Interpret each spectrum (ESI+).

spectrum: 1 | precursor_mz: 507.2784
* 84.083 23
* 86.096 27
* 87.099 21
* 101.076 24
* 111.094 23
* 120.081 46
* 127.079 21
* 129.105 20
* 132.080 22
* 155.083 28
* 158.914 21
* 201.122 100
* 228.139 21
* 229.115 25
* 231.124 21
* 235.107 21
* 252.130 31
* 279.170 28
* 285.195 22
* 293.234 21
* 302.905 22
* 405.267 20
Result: Low-mass fragments fit 120.081 C8H10N+, 86.096 C5H12N+. Possible markers: 120.081 (phenylalanine immonium), 86.096 (leucine or isoleucine immonium). No formula scored well. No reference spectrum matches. Retention time: 256 s.

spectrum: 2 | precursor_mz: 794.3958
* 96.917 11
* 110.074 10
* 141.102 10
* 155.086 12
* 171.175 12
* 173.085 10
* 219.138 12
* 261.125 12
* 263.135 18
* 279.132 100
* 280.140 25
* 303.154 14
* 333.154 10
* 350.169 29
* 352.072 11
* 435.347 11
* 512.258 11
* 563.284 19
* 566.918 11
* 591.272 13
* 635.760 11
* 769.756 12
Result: Low-mass fragments fit 171.175 C11H23O+, 155.086 C12H11+. No formula scored well. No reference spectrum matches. Retention time: 266 s.

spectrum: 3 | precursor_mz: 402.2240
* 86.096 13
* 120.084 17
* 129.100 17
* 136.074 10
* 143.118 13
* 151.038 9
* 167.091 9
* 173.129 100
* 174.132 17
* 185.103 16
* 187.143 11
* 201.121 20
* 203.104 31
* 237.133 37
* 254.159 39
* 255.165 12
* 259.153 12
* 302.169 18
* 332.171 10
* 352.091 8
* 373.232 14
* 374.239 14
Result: Low-mass fragments fit 143.118 C7H15N2O+, 86.096 C5H12N+. No formula scored well. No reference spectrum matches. Retention time: 211 s.

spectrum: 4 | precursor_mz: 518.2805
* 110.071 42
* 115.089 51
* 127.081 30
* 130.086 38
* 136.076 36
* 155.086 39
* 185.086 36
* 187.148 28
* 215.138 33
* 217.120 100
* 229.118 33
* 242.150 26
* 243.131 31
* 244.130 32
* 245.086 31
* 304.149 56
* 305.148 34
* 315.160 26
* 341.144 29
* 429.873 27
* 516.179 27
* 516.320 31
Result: Low-mass fragments fit 155.086 C12H11+. No formula scored well. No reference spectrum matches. Retention time: 168 s.

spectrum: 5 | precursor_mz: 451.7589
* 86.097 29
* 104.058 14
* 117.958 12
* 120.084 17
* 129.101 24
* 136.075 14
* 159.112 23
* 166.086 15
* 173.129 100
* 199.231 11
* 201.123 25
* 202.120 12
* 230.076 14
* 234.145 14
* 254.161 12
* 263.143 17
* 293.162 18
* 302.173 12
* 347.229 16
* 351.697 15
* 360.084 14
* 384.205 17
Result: Low-mass fragments fit 86.097 C5H12N+. Possible markers: 86.097 (leucine or isoleucine immonium). No formula scored well. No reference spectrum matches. Retention time: 223 s.

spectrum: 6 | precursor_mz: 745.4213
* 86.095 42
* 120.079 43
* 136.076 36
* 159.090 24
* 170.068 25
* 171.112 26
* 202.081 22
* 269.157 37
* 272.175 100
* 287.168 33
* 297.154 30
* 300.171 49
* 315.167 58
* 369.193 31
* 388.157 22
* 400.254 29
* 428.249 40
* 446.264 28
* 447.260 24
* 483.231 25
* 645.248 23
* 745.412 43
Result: Low-mass fragments fit 136.076 C8H10NO+, 86.095 C5H12N+. Possible markers: 136.076 (tyrosine immonium), 86.095 (leucine or isoleucine immonium). No formula scored well. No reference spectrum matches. Retention time: 259 s.

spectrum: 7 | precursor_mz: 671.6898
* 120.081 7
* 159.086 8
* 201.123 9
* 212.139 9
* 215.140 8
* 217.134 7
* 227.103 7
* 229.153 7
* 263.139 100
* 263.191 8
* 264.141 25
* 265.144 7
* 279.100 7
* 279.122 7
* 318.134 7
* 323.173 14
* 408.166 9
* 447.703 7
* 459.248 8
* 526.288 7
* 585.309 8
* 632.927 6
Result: Low-mass fragments fit 120.081 C8H10N+. No formula scored well. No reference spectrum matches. Retention time: 241 s.

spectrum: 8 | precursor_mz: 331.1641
* 105.034 27 C7H5O+
* 112.039 9 C5H6NO2+
* 129.097 12
* 139.053 12 C11H7+ (loss of C7H16N2O4)
* 139.177 6
* 149.060 100 C9H9O2+ (loss of C9H14N2O2)
* 150.057 13
* 154.999 9
* 162.052 10
* 164.042 6
* 166.868 9
* 178.969 8
* 235.022 11
* 247.085 9 C16H11N2O+ (loss of C2H12O3)
* 280.162 16
* 304.173 11
Result: Ion formula probably C18H23N2O4+. Retention time: 128 s.

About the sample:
Species: Homo sapiens
Instrument: maXis
Sample: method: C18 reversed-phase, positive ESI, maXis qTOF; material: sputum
Dataset: Cross Sectional CF Sputum Samples
Tags: cystic fibrosis, sputum
